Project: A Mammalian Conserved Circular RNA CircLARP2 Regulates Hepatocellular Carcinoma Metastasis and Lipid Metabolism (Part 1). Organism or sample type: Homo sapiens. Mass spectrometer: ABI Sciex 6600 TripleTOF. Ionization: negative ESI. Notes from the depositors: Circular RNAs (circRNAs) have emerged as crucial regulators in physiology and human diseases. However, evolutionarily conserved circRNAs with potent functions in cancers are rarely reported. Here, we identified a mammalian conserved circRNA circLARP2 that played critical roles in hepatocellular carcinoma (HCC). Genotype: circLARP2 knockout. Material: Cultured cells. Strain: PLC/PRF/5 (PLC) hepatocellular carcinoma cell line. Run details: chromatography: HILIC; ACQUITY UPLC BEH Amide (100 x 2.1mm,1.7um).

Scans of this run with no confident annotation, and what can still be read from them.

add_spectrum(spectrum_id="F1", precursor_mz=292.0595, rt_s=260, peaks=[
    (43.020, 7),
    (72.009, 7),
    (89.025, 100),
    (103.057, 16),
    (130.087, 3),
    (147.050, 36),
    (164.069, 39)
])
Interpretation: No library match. Formula: undetermined. By mass alone: 72.009 C2H2NO2-, 43.020 C2H3O-.

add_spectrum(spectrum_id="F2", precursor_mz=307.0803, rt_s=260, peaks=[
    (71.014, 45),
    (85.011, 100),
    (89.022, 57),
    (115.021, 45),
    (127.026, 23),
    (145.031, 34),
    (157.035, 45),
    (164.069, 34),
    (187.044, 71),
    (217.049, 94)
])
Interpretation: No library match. Formula: undetermined. By mass alone: 71.014 C3H3O2-.

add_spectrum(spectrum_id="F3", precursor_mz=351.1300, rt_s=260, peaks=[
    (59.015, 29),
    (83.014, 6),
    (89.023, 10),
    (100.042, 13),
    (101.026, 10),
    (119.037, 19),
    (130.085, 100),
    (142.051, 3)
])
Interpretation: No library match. Tentative formulas, best first: C15H19N4O6-, score 0.34. By mass alone: 89.023 C3H5O3-, 83.014 C4H3O2-, 59.015 C2H3O2-.

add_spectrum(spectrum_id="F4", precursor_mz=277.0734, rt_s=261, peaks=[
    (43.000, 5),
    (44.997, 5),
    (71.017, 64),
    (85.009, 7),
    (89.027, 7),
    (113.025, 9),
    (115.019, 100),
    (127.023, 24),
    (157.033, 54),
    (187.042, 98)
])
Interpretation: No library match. Formula: undetermined. Neutral losses: C6H10O5 to 115.019. By mass alone: 113.025 C5H5O3-.

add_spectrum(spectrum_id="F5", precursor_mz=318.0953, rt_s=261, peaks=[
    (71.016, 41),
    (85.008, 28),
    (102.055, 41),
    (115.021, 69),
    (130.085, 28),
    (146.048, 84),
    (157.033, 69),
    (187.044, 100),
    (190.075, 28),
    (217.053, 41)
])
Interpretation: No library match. Formula: undetermined. By mass alone: 102.055 C4H8NO2-.

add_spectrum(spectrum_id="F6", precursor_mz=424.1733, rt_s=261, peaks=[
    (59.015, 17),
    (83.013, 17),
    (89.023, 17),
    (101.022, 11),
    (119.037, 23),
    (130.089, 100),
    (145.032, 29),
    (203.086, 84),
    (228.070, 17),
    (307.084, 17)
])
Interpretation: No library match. Formula: undetermined. By mass alone: 89.023 C3H5O3-, 59.015 C2H3O2-. Often a marker: 89.023 (lactate); isomers are possible.

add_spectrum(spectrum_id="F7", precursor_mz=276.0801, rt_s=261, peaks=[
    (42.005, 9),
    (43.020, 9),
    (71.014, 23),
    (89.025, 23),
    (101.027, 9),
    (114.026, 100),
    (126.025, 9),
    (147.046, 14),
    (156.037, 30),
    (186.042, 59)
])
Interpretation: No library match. Formula: undetermined. Neutral losses: C6H10O5 to 114.026. By mass alone: 71.014 C3H3O2-, 43.020 C2H3O-.

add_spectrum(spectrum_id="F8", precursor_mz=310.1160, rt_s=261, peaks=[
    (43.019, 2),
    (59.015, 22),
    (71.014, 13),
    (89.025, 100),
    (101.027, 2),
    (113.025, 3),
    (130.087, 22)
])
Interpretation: C11H20NO9-; most likely C11H21NO9 as [M-H]-. No structure assigned.
Peak formulas, by exact mass: 59.015 C2H3O2-; 71.014 C3H3O2-; 89.025 C3H5O3-; 130.087 C6H12NO2-

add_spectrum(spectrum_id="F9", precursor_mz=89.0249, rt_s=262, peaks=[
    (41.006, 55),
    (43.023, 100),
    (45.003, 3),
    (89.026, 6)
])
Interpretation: Ion formula C3H5O3-; adduct and structure open. A better scan would help confirm this.

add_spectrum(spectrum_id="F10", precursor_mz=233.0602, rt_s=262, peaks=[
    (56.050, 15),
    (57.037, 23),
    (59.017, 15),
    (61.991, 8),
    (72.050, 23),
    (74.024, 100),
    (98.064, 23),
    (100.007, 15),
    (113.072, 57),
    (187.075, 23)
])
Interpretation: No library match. Tentative formulas, best first: C8H13N2O4S-, score 0.13. By mass alone: 113.072 C5H9N2O-, 74.024 C2H4NO2-, 56.050 C3H6N-. Often a marker: 74.024 (glycinate); isomers are possible.

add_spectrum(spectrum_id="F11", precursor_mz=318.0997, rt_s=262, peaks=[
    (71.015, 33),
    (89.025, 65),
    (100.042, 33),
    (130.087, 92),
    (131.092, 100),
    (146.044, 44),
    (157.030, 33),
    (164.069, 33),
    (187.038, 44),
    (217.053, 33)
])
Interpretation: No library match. Formula: undetermined. By mass alone: 71.015 C3H3O2-.

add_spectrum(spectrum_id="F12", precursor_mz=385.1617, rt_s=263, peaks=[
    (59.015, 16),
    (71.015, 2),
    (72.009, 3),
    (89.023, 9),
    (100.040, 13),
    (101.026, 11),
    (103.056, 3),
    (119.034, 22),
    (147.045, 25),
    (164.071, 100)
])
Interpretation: Tentative composition C17H25N2O8-.
Peak formulas, by exact mass: 59.015 C2H3O2-; 89.023 C3H5O3-; 100.040 C4H6NO2-; 119.034 C4H7O4-; 147.045 C9H7O2-; 164.071 C9H10NO2-

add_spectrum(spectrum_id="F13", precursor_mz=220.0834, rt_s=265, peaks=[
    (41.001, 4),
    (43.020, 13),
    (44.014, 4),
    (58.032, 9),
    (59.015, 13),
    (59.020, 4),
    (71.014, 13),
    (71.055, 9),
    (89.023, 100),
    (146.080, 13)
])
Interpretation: Tentative composition C8H14NO6-.
Peak formulas, by exact mass: 43.020 C2H3O-; 44.014 CH2NO-; 59.015 C2H3O2-; 71.014 C3H3O2-; 89.023 C3H5O3-

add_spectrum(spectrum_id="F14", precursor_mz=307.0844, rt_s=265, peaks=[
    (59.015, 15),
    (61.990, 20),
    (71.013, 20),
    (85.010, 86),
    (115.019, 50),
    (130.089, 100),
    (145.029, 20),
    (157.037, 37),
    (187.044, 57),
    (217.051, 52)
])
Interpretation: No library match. Formula: undetermined. By mass alone: 71.013 C3H3O2-, 59.015 C2H3O2-.

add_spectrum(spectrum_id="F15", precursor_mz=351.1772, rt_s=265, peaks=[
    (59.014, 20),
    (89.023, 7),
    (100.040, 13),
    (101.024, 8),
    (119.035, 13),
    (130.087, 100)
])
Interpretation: Tentative composition C14H27N2O8-.
Peak formulas, by exact mass: 59.014 C2H3O2-; 89.023 C3H5O3-; 100.040 C4H6NO2-; 101.024 C4H5O3-; 119.035 C4H7O4-; 130.087 C6H12NO2-

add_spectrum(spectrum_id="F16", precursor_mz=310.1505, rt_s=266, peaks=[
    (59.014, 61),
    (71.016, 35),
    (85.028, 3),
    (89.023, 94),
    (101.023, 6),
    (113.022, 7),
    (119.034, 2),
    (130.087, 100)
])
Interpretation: Tentative composition C12H24NO8-.
Peak formulas, by exact mass: 59.014 C2H3O2-; 89.023 C3H5O3-; 101.023 C4H5O3-; 130.087 C6H12NO2-

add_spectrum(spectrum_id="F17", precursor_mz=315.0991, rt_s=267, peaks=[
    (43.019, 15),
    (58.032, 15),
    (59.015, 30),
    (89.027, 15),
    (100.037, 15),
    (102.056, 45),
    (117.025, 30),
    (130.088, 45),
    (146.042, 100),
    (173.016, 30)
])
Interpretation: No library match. Formula: undetermined. By mass alone: 102.056 C4H8NO2-, 59.015 C2H3O2-, 43.019 C2H3O-.

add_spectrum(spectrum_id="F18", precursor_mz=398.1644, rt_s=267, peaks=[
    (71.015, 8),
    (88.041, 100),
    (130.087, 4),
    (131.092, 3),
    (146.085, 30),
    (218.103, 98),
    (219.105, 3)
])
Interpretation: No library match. Formula: undetermined. By mass alone: 88.041 C3H6NO2-, 71.015 C3H3O2-.

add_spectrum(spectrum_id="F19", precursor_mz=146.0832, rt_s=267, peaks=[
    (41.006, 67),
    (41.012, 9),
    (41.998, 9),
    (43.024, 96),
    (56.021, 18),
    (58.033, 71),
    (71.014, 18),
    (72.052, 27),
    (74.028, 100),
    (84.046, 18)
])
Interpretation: Ion formula C6H12NO3-; adduct and structure open. A better scan would help confirm this. Much of the strong signal is not assigned to this ion. The spectrum may be mixed.

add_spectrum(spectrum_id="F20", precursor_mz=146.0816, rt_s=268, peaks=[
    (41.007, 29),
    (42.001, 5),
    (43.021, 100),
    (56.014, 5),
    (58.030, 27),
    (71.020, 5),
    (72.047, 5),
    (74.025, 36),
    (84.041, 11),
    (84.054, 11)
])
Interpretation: Tentative composition C6H12NO3-. Much of the strong signal is not assigned to this ion. The spectrum may be mixed.

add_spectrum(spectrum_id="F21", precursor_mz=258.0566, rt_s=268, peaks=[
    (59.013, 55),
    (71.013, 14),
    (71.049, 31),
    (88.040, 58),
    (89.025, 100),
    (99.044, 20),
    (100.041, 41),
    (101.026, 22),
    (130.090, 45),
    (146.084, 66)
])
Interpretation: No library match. Formula: undetermined. By mass alone: 100.041 C4H6NO2-, 88.040 C3H6NO2-, 71.013 C3H3O2-, 59.013 C2H3O2-.

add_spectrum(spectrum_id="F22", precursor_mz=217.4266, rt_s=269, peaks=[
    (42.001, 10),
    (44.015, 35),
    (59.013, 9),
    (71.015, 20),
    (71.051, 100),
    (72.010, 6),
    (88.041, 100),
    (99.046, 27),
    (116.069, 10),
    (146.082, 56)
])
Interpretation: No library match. Formula: undetermined. The spectrum may be mixed.

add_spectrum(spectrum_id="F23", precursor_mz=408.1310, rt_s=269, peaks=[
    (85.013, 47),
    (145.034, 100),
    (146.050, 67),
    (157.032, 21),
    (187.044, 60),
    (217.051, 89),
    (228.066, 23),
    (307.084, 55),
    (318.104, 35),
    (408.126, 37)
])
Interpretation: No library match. Formula: undetermined. Neutral losses: C6H12O6 to 228.066.

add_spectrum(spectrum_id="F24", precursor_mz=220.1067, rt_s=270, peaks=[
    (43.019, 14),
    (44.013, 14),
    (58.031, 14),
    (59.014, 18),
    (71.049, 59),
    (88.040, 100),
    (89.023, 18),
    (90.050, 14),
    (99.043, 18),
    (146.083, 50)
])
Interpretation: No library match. Formula: undetermined. By mass alone: 88.040 C3H6NO2-, 59.014 C2H3O2-, 43.019 C2H3O-.

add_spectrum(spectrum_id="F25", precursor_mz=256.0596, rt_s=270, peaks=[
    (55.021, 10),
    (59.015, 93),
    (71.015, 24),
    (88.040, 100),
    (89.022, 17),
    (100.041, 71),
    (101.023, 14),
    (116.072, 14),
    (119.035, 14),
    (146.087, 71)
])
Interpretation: Tentatively N-acetylglucosamine, CC(=O)NC1C(O)OC(CO)C(O)C1O or a related isomer (C8H15NO6, [M+Cl]-). Likely class: Organooxygen compounds.
Peak formulas, by exact mass: 59.015 C2H3O2-; 71.015 C3H3O2-; 88.040 C3H6NO2-; 100.041 C4H6NO2-; 101.023 C4H5O3-; 116.072 C5H10NO2-; 119.035 C4H7O4-
Ranked candidates: N-acetylglucosamine, CC(=O)NC1C(O)OC(CO)C(O)C1O as [M+Cl]- (0.36); N-Acetyl-D-Mannosamine, CC(=O)NC(C=O)C(O)C(O)C(O)CO as [M+Cl]- (0.08); N-(2-chloroethyl)-2,3,4,5,6-pentahydroxyhexanamide, O=C(NCCCl)C(O)C(O)C(O)C(O)CO as [M-H]- (0.08); CC(=O)NC1C(O)OC(C(O)CO)C1O as [M+Cl]- (in silico) (0.03); none of these (0.45)

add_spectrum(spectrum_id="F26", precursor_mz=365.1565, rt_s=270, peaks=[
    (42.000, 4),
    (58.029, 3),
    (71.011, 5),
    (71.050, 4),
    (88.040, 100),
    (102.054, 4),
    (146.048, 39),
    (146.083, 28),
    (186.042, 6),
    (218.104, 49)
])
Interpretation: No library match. Formula: undetermined. By mass alone: 88.040 C3H6NO2-.

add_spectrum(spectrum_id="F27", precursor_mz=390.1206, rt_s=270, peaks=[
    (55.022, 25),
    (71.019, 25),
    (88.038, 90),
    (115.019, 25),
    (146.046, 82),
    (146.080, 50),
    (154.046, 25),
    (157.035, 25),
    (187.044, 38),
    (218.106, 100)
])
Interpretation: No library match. Formula: undetermined.

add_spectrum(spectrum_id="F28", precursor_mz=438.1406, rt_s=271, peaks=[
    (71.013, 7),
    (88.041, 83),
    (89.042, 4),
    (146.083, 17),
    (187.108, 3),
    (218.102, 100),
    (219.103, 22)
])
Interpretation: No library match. Formula: undetermined. By mass alone: 88.041 C3H6NO2-, 71.013 C3H3O2-. The spectrum may be mixed.

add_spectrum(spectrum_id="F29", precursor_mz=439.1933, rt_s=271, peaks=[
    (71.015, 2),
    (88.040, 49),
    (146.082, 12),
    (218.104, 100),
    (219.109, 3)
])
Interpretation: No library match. Tentative formulas, best first: C17H31N2O11-, score 0.45. By mass alone: 146.082 C6H12NO3-, 88.040 C3H6NO2-.

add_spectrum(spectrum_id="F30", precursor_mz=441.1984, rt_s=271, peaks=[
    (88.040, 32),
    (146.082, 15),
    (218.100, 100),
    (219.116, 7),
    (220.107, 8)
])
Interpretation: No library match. Tentative formulas, best first: C23H29N4O3S-, score 0.10. By mass alone: 146.082 C6H12NO3-, 88.040 C3H6NO2-.

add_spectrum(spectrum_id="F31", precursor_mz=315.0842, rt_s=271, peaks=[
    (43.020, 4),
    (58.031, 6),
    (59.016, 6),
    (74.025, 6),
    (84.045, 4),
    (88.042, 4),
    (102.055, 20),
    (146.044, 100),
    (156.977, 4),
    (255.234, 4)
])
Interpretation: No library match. Formula: undetermined. By mass alone: 102.055 C4H8NO2-, 74.025 C2H4NO2-.

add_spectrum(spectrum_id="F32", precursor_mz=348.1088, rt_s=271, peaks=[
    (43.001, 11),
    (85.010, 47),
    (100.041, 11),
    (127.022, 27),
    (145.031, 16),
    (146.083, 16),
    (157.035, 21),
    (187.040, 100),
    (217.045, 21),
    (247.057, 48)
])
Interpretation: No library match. Formula: undetermined. Neutral losses: C8H13NO5 to 145.031. By mass alone: 100.041 C4H6NO2-.

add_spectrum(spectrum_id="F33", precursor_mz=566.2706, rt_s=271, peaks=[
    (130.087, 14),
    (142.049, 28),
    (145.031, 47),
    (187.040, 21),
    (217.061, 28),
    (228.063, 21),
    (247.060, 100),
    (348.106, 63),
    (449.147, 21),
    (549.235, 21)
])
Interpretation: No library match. Tentative formulas, best first: C25H45NO11P-, score 0.48.

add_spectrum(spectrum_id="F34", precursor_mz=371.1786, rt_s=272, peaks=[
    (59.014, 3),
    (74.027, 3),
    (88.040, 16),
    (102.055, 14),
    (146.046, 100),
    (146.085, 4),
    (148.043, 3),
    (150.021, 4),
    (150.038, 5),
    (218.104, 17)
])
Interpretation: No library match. Formula: undetermined. By mass alone: 102.055 C4H8NO2-, 88.040 C3H6NO2-.
